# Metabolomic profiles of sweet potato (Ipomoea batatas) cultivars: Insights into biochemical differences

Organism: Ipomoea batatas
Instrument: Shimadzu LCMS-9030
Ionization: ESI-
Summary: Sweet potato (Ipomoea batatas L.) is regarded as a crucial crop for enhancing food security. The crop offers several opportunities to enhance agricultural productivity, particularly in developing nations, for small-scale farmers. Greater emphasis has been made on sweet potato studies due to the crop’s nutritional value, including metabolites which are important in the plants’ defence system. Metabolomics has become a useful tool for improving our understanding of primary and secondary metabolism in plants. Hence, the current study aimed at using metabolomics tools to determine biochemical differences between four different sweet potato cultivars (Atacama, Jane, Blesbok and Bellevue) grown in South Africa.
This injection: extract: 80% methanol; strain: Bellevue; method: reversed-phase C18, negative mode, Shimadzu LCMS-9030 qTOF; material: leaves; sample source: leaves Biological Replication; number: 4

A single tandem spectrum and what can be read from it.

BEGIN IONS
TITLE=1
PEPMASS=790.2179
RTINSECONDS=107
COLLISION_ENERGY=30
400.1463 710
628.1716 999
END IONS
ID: Tentative composition C33H41O22-. What was isolated is the M+1 isotope of that ion.
